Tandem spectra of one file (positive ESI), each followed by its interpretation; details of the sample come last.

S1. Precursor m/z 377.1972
- 377.1975:999 = C21H29O6+ precursor
- 359.1875:599 = C21H27O5+ (loss of H2O)
- 359.1495:434
- 345.1720:885 = C20H25O5+ (loss of CH4O)
- 327.1601:539 = C20H23O4+ (loss of CH6O2)
- 317.1765:669 = C19H25O4+ (loss of C2H4O2)
- 317.1397:537 = C18H21O5+ (loss of C3H8O)
- 299.1658:671 = C19H23O3+ (loss of C2H6O3)
- 299.1292:472 = C18H19O4+ (loss of C3H10O2)
- 285.1501:587 = C18H21O3+ (loss of C3H8O3)
- 285.1139:398
- 271.1344:397 = C17H19O3+
- 267.1398:500 = C18H19O2+
- 257.1170:392
- 243.1386:412 = C16H19O2+
- 239.1080:451
- 229.1224:379 = C15H17O2+
- 225.1276:470 = C16H17O+
Call: Likely formula C21H28O6 ([M+H]+, ion C21H29O6+). Observed at 4.6 min.

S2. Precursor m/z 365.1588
- 365.1588:999 = C19H25O7+ precursor
- 347.1868:442
- 347.1491:343 = C19H23O6+ (loss of H2O)
- 333.1337:478 = C18H21O6+ (loss of CH4O)
- 315.1595:356
- 305.1391:440 = C17H21O5+ (loss of C2H4O2)
- 287.1642:306 = C18H23O3+ (loss of CH2O4)
- 287.1284:505 = C17H19O4+ (loss of C2H6O3)
- 273.1127:422 = C16H17O4+ (loss of C3H8O3)
- 259.1331:326 = C16H19O3+
- 255.1019:300 = C16H15O3+
- 245.1182:361 = C15H17O3+
- 241.1230:314 = C16H17O2+
- 231.1020:303 = C14H15O3+
- 227.1072:449 = C15H15O2+
- 199.1119:330 = C14H15O+
- 189.0913:305 = C12H13O2+
- 185.0965:347 = C13H13O+
Call: Likely formula C19H24O7 ([M+H]+, ion C19H25O7+). Observed at 4.4 min.

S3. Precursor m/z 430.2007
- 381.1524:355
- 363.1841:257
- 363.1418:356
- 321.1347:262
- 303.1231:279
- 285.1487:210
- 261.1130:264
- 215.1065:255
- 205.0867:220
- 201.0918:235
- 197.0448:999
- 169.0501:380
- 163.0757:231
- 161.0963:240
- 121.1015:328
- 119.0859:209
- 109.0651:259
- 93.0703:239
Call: Reads as calcium adduct ion (CaC15H38N2O7S+). Observed at 4.8 min.

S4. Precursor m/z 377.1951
- 377.1958:999 = C21H29O6+ precursor
- 359.1861:540 = C21H27O5+ (loss of H2O)
- 345.1702:650 = C20H25O5+ (loss of CH4O)
- 345.1335:273
- 327.1596:475 = C20H23O4+ (loss of CH6O2)
- 317.1388:267 = C18H21O5+ (loss of C3H8O)
- 299.1649:674 = C19H23O3+ (loss of C2H6O3)
- 299.1282:356 = C18H19O4+ (loss of C3H10O2)
- 285.1492:329 = C18H21O3+ (loss of C3H8O3)
- 285.1130:303
- 281.1540:345 = C19H21O2+ (loss of C2H8O4)
- 271.1693:299 = C18H23O2+
- 267.1384:264 = C18H19O2+
- 257.1176:289 = C16H17O3+
- 243.1379:287 = C16H19O2+
- 243.1022:292 = C15H15O3+
- 239.1431:362 = C17H19O+
- 239.1068:278
Call: Likely formula C21H28O6 ([M+H]+, ion C21H29O6+). Observed at 4.7 min.

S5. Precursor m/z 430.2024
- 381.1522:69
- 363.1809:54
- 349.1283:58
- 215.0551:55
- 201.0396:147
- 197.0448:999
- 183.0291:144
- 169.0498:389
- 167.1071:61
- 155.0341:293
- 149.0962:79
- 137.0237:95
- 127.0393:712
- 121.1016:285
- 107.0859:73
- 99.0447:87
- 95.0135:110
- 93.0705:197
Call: Fragments with one fitting formula: 121.1016 C9H13+, 107.0859 C8H11+, 99.0447 C5H7O2+, 95.0135 C5H3O2+, 93.0705 C7H9+. No confident formula. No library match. Observed at 4.9 min.

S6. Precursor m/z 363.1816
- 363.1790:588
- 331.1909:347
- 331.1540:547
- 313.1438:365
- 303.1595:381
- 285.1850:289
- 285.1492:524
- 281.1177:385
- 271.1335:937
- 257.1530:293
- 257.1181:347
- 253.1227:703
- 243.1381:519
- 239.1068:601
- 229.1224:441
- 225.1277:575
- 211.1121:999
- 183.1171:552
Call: Formula candidates: C20H27O6+ (90% of fragment height). Top candidate: [M+H]+ of C20H26O6. Under C20H27O6+: assigned ions: 331.1540 C19H23O5+, 313.1438 C19H21O4+, 303.1595 C18H23O4+, 285.1850 C19H25O2+, 285.1492 C18H21O3+, 281.1177 C18H17O3+, 271.1335 C17H19O3+, 257.1181 C16H17O3+, 253.1227 C17H17O2+, 243.1381 C16H19O2+, 229.1224 C15H17O2+, 225.1277 C16H17O+, 211.1121 C15H15O+, 183.1171 C14H15+. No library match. Observed at 5.1 min.

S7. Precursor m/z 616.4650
- 233.1745:122
- 226.1800:38
- 175.1332:421 = C9H19O3+
- 169.1228:80 = C10H17O2+
- 157.1228:127 = C9H17O2+
- 145.0860:45 = C7H13O3+
- 131.0705:79 = C6H11O3+
- 125.0964:85 = C8H13O+
- 117.0914:999 = C6H13O2+
- 117.0550:308 = C5H9O3+
- 115.0759:141 = C6H11O2+
- 107.0864:30
- 101.0971:39
- 99.0810:47 = C6H11O+
- 97.1019:65 = C7H13+
- 97.0654:41 = C6H9O+
- 89.0602:37
- 81.0703:28
Call: Likely PPG (10), CC(O)COC(C)COC(C)COC(C)COC(C)COC(C)COC(C)COC(C)COC(C)COC(C)CO or a close isomer (C30H62O11, [M+NH4]+). Class: Organooxygen compounds. Observed at 5.0 min.
Ranked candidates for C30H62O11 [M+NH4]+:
0.36 PPG (10), CC(O)COC(C)COC(C)COC(C)COC(C)COC(C)COC(C)COC(C)COC(C)COC(C)CO
0.05 CC(O)COC(C)COC(C)COC(C)COC(C)COCC(C)OCC(C)OCC(C)OCC(C)OCC(C)O
0.59 none of these

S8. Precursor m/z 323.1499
- 323.1492:757 = C17H23O6+ precursor
- 305.1757:371
- 305.1387:468 = C17H21O5+ (loss of H2O)
- 291.1230:720 = C16H19O5+ (loss of CH4O)
- 263.1279:706 = C15H19O4+ (loss of C2H4O2)
- 249.1125:369 = C14H17O4+ (loss of C3H6O2)
- 245.1177:817 = C15H17O3+ (loss of C2H6O3)
- 231.1019:999 = C14H15O3+ (loss of C3H8O3)
- 217.1225:545 = C14H17O2+
- 217.0867:430 = C13H13O3+
- 213.0911:414 = C14H13O2+
- 203.1067:844 = C13H15O2+
- 203.0704:417 = C12H11O3+
- 189.0912:716 = C12H13O2+
- 185.0964:486 = C13H13O+
- 175.1118:419 = C12H15O+
- 161.0963:477 = C11H13O+
- 157.1017:422 = C12H13+
Call: Likely formula C17H22O6 ([M+H]+, ion C17H23O6+). Observed at 4.5 min.

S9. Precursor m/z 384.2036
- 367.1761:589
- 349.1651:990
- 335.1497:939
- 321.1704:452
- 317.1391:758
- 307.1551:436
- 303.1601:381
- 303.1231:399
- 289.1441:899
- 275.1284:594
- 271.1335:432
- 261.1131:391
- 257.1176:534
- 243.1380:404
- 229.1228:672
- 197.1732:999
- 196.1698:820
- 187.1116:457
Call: Reads as metal adduct ion. Observed at 4.5 min.

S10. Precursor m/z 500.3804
- 483.3530:64 = C24H51O9+ (loss of NH3)
- 373.1301:31
- 251.1873:32
- 233.1750:165 = C12H25O4+
- 175.1332:431 = C9H19O3+
- 165.0922:33
- 161.0820:35
- 151.0762:37
- 149.0971:32
- 145.0860:53 = C7H13O3+
- 131.0704:101 = C6H11O3+
- 129.0914:59 = C7H13O2+
- 117.0914:999 = C6H13O2+
- 117.0551:360 = C5H9O3+
- 115.0758:158 = C6H11O2+
- 101.0969:42 = C6H13O+
- 99.0814:42 = C6H11O+
- 97.0656:41 = C6H9O+
Call: [M+NH4]+ of C24H50O9; a weak lead is PPG (8), CC(O)COC(C)COC(C)COC(C)COC(C)COC(C)COC(C)COC(C)CO or something close to it. Observed at 4.5 min.
Ranked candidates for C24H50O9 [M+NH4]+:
0.18 PPG (8), CC(O)COC(C)COC(C)COC(C)COC(C)COC(C)COC(C)COC(C)CO
0.82 none of these

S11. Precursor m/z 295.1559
- 295.1548:882 = C16H23O5+ precursor
- 277.1443:667 = C16H21O4+ (loss of H2O)
- 263.1285:698 = C15H19O4+ (loss of CH4O)
- 245.1174:481 = C15H17O3+ (loss of CH6O2)
- 235.1326:743
- 235.0967:638 = C13H15O4+ (loss of C3H8O)
- 217.1227:999 = C14H17O2+ (loss of C2H6O3)
- 217.0868:460 = C13H13O3+ (loss of C3H10O2)
- 203.1070:650 = C13H15O2+ (loss of C3H8O3)
- 203.0709:493
- 189.1279:590 = C13H17O+
- 189.0912:548 = C12H13O2+
- 175.1120:628 = C12H15O+
- 175.0756:778 = C11H11O2+
- 158.0532:695
- 157.0497:564 = C7H9O4+
- 133.1015:651 = C10H13+
- 119.0858:468 = C9H11+
Call: Ion formula probably C16H23O5+. A better scan would help confirm this. Observed at 4.3 min.

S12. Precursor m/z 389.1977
- 389.1955:999 = C22H29O6+ precursor
- 371.2240:220
- 371.1835:310
- 357.1698:434 = C21H25O5+ (loss of CH4O)
- 339.1591:171 = C21H23O4+ (loss of CH6O2)
- 329.1758:236 = C20H25O4+ (loss of C2H4O2)
- 311.1653:253 = C20H23O3+ (loss of C2H6O3)
- 311.1288:167 = C19H19O4+ (loss of C3H10O2)
- 297.1491:209 = C19H21O3+ (loss of C3H8O3)
- 269.1537:193 = C18H21O2+
- 269.1179:186 = C17H17O3+
- 255.1023:177 = C16H15O3+
- 241.1227:197 = C16H17O2+
- 159.1175:184 = C12H15+
- 157.1020:167 = C12H13+
- 145.1015:255 = C11H13+
- 119.0858:222 = C9H11+
- 107.0862:210 = C8H11+
Call: [M+H]+ of C22H28O6; best candidate, uncertain: Quassin, COC1=CC(C)C2CC3OC(=O)CC4C(C)=C(OC)C(=O)C(C2(C)C1=O)C34C. A better scan would help confirm this. Observed at 4.9 min.
Ranked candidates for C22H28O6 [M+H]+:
0.60 Quassin, COC1=CC(C)C2CC3OC(=O)CC4C(C)=C(OC)C(=O)C(C2(C)C1=O)C34C
0.08 COC1=CC(C)C2CC3OC(=O)C=C4C(C)C5OCOC5C(C43C)C2(C)C1=O
0.32 none of these

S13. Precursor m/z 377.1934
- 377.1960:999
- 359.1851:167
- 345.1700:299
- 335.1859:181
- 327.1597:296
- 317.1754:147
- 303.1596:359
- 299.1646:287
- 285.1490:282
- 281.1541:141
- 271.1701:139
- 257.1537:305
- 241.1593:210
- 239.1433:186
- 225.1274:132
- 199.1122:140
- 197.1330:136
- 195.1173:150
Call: Neutral losses: H2O to 359.1851. Formula candidates: C19H30NaO6+ (96% of fragment height). Top candidate: [M+Na]+ of C19H30O6. Under C19H30NaO6+: peaks explained: 359.1851 C19H28NaO5+, 345.1700 C18H26NaO5+, 317.1754 C19H25O4+, 303.1596 C18H23O4+, 299.1646 C19H23O3+, 285.1490 C18H21O3+, 281.1541 C19H21O2+, 271.1701 C18H23O2+, 257.1537 C17H21O2+, 241.1593 C17H21O+, 239.1433 C17H19O+, 225.1274 C16H17O+, 199.1122 C14H15O+, 197.1330 C15H17+, 195.1173 C15H15+. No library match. Observed at 5.0 min.

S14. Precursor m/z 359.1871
- 359.1837:89 = C21H27O5+ precursor
- 341.2115:41
- 341.1739:28
- 327.1591:30
- 313.1797:22
- 309.1493:20
- 299.1647:37
- 285.1485:30
- 285.1117:23
- 281.1537:29
- 267.1025:20
- 253.1234:23
- 223.0968:999 = C12H15O4+
- 211.1129:23
- 205.0862:250 = C12H13O3+
- 177.0911:25
- 119.0858:21
- 107.0856:23
Call: Composition C21H27O5+; not identified further. A better scan would help confirm this. Observed at 5.0 min.

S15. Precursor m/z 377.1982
- 377.1959:999 = C21H29O6+ precursor
- 359.1862:480 = C21H27O5+ (loss of H2O)
- 345.1696:494 = C20H25O5+ (loss of CH4O)
- 345.1401:378
- 327.1598:509 = C20H23O4+ (loss of CH6O2)
- 317.1758:393 = C19H25O4+ (loss of C2H4O2)
- 317.1393:392 = C18H21O5+ (loss of C3H8O)
- 299.1652:659 = C19H23O3+ (loss of C2H6O3)
- 299.1289:351 = C18H19O4+ (loss of C3H10O2)
- 285.1489:424 = C18H21O3+ (loss of C3H8O3)
- 285.1129:365
- 271.1333:367 = C17H19O3+
- 257.1541:319 = C17H21O2+
- 257.1180:337 = C16H17O3+
- 239.1434:351 = C17H19O+
- 187.1120:313 = C13H15O+
- 159.1173:314 = C12H15+
- 157.1016:385 = C12H13+
Call: Composition C21H29O6+; not identified further. A better scan would help confirm this. Observed at 4.9 min.

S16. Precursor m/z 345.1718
- 345.1699:955 = C20H25O5+ precursor
- 327.1600:432 = C20H23O4+ (loss of H2O)
- 327.1233:261
- 313.1440:234 = C19H21O4+ (loss of CH4O)
- 299.1649:301 = C19H23O3+ (loss of CH2O2)
- 299.1283:245 = C18H19O4+ (loss of C2H6O)
- 285.1494:342 = C18H21O3+ (loss of C2H4O2)
- 285.1129:361 = C17H17O4+ (loss of C3H8O)
- 267.1378:265 = C18H19O2+ (loss of C2H6O3)
- 267.1035:197 = C17H15O3+ (loss of C3H10O2)
- 253.0855:230
- 242.2391:999
- 241.2357:486
- 240.2330:331
- 239.1436:184 = C17H19O+
- 239.1078:270 = C16H15O2+
- 225.1284:212 = C16H17O+
- 119.0861:214 = C9H11+
Call: Composition C20H25O5+; not identified further. A better scan would help confirm this. Observed at 4.6 min.

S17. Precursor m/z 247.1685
- 247.1695:999 = C16H23O2+ precursor
- 229.1226:31
- 217.1587:39 = C15H21O+ (loss of CH2O)
- 217.1234:24 = C14H17O2+ (loss of C2H6)
- 216.1517:39
- 215.1434:170 = C15H19O+ (loss of CH4O)
- 205.1227:35 = C13H17O2+ (loss of C3H6)
- 204.1147:56 = C13H16O2+•
- 201.1275:21 = C14H17O+ (loss of C2H6O)
- 189.0911:28 = C12H13O2+ (loss of C4H10)
- 187.1120:54 = C13H15O+ (loss of C3H8O)
- 173.0964:186 = C12H13O+ (loss of C4H10O)
- 161.0962:26 = C11H13O+ (loss of C5H10O)
- 159.1172:27 = C12H15+ (loss of C4H8O2)
- 155.0856:26
- 145.1014:64 = C11H13+
- 124.0873:463
- 119.0859:25 = C9H11+
Call: Composition C16H23O2+; not identified further. Observed at 4.9 min.

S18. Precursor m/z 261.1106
- 261.1109:999 = C13H18NaO4+ precursor
- 243.1381:75
- 243.1018:144
- 229.1231:65
- 229.0859:59
- 215.1435:53
- 215.1066:108
- 201.1273:136
- 201.0911:160 = C13H13O2+ (loss of H5NaO2)
- 201.0540:51 = C10H10NaO3+ (loss of C3H8O)
- 187.1120:93 = C13H15O+ (loss of H3NaO3)
- 187.0755:60 = C12H11O2+ (loss of CH7NaO2)
- 173.1325:51
- 173.0963:115 = C12H13O+ (loss of CH5NaO3)
- 159.1170:67 = C12H15+
- 159.0810:70 = C11H11O+
- 145.1014:78 = C11H13+
- 131.0861:52 = C10H11+
Call: Ion formula probably C13H18NaO4+. Observed at 4.4 min.

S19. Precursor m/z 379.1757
- 379.1750:999 = C20H27O7+ precursor
- 361.2021:560
- 361.1645:524 = C20H25O6+ (loss of H2O)
- 347.1503:862 = C19H23O6+ (loss of CH4O)
- 344.1955:554
- 329.1397:485 = C19H21O5+ (loss of CH6O2)
- 319.1565:564 = C18H23O5+ (loss of C2H4O2)
- 301.1448:778 = C18H21O4+ (loss of C2H6O3)
- 287.1294:599 = C17H19O4+ (loss of C3H8O3)
- 273.1498:474 = C17H21O3+
- 269.1188:488 = C17H17O3+
- 259.1342:510 = C16H19O3+
- 241.1228:649 = C16H17O2+
- 227.1076:546 = C15H15O2+
- 213.1273:548 = C15H17O+
- 199.1117:482 = C14H15O+
- 135.0806:487 = C9H11O+
- 133.1012:512 = C10H13+
Call: Likely formula C20H26O7 ([M+H]+, ion C20H27O7+). Observed at 4.5 min.

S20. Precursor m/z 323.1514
- 323.1490:816 = C17H23O6+ precursor
- 291.1597:418
- 291.1229:669 = C16H19O5+ (loss of CH4O)
- 273.1131:450 = C16H17O4+ (loss of CH6O2)
- 263.1276:832
- 245.1539:402 = C16H21O2+ (loss of CH2O4)
- 245.1176:677 = C15H17O3+ (loss of C2H6O3)
- 231.1379:384 = C15H19O2+ (loss of C2H4O4)
- 231.1018:999 = C14H15O3+ (loss of C3H8O3)
- 217.1228:475 = C14H17O2+
- 213.0918:426 = C14H13O2+
- 203.1070:798 = C13H15O2+
- 189.0912:630 = C12H13O2+
- 185.0964:515 = C13H13O+
- 175.1121:500 = C12H15O+
- 175.0753:398 = C11H11O2+
- 161.0964:382 = C11H13O+
- 157.1014:371 = C12H13+
Call: Likely formula C17H22O6 ([M+H]+, ion C17H23O6+). Observed at 4.6 min.

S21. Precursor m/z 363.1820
- 363.1801:999 = C20H27O6+ precursor
- 345.1697:371 = C20H25O5+ (loss of H2O)
- 331.1547:485 = C19H23O5+ (loss of CH4O)
- 331.1179:275
- 313.1438:349 = C19H21O4+ (loss of CH6O2)
- 303.1595:399 = C18H23O4+ (loss of C2H4O2)
- 303.1232:304 = C17H19O5+ (loss of C3H8O)
- 285.1485:418 = C18H21O3+ (loss of C2H6O3)
- 285.1126:349 = C17H17O4+ (loss of C3H10O2)
- 271.1332:446 = C17H19O3+ (loss of C3H8O3)
- 257.1538:286 = C17H21O2+
- 253.1226:265 = C17H17O2+
- 243.1384:330 = C16H19O2+
- 229.1229:354 = C15H17O2+
- 225.1282:253 = C16H17O+
- 215.1066:288 = C14H15O2+
- 211.1123:315 = C15H15O+
- 187.1120:258 = C13H15O+
Call: Likely formula C20H26O6 ([M+H]+, ion C20H27O6+). Observed at 4.5 min.

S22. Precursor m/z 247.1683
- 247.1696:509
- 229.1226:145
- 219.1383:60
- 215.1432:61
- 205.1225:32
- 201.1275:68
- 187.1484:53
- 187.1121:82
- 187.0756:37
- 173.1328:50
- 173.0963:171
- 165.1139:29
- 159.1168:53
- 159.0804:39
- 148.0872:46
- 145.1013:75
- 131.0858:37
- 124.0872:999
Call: Composition C16H23O2+; not identified further. Observed at 5.1 min.

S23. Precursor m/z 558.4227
- 291.2170:44 = C15H31O5+
- 233.1749:166 = C12H25O4+
- 175.1331:480 = C9H19O3+
- 155.0708:30
- 151.0752:32
- 145.0859:73 = C7H13O3+
- 133.1013:44 = C10H13+
- 131.0705:88 = C6H11O3+
- 129.0551:28
- 123.0812:35
- 117.0914:999 = C6H13O2+
- 117.0550:32
- 115.0758:120 = C6H11O2+
- 109.0653:28
- 101.0967:42 = C6H13O+
- 99.0811:43 = C6H11O+
- 97.0653:56 = C6H9O+
- 93.0705:28
Call: [M+NH4]+ of C27H56O10; best candidate, uncertain: PPG (9), CC(O)COC(C)COC(C)COC(C)COC(C)COC(C)COC(C)COC(C)COC(C)CO. Class: Organooxygen compounds. Observed at 4.7 min.
Ranked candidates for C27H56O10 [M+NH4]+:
0.53 PPG (9), CC(O)COC(C)COC(C)COC(C)COC(C)COC(C)COC(C)COC(C)COC(C)CO
0.47 none of these

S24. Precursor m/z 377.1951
- 377.1980:999 = C21H29O6+ precursor
- 359.1862:495 = C21H27O5+ (loss of H2O)
- 345.1701:590 = C20H25O5+ (loss of CH4O)
- 345.1337:316
- 327.1594:340 = C20H23O4+ (loss of CH6O2)
- 317.1758:395 = C19H25O4+ (loss of C2H4O2)
- 317.1389:405 = C18H21O5+ (loss of C3H8O)
- 299.1651:414 = C19H23O3+ (loss of C2H6O3)
- 285.1454:331
- 285.1139:328
- 281.1545:425 = C19H21O2+ (loss of C2H8O4)
- 229.1231:317 = C15H17O2+
- 225.1275:296 = C16H17O+
- 161.0967:333 = C11H13O+
- 159.1173:310 = C12H15+
- 121.1017:294 = C9H13+
- 119.0857:330 = C9H11+
- 107.0860:332 = C8H11+
Call: Composition C21H29O6+; not identified further. A better scan would help confirm this. Observed at 4.9 min.

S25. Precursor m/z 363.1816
- 363.1801:999 = C20H27O6+ precursor
- 345.1701:434 = C20H25O5+ (loss of H2O)
- 331.1550:515 = C19H23O5+ (loss of CH4O)
- 331.1183:251
- 313.1439:341 = C19H21O4+ (loss of CH6O2)
- 303.1603:355 = C18H23O4+ (loss of C2H4O2)
- 303.1235:311 = C17H19O5+ (loss of C3H8O)
- 285.1495:395 = C18H21O3+ (loss of C2H6O3)
- 285.1133:243 = C17H17O4+ (loss of C3H10O2)
- 271.1337:253 = C17H19O3+ (loss of C3H8O3)
- 257.1534:245 = C17H21O2+
- 257.1176:303 = C16H17O3+
- 253.1233:249 = C17H17O2+
- 243.1388:303 = C16H19O2+
- 229.1223:343 = C15H17O2+
- 225.1280:324 = C16H17O+
- 215.1073:327 = C14H15O2+
- 173.0966:245 = C12H13O+
Call: Likely formula C20H26O6 ([M+H]+, ion C20H27O6+). Observed at 4.6 min.

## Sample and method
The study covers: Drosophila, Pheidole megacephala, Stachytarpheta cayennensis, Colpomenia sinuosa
Instrument: Q Exactive
Method: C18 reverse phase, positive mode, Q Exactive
Latitude and longitude as deposited: 21.63 N, 158.05 W
Extract: methanol (100%)
Material: seawater dissolved organic matter
Study: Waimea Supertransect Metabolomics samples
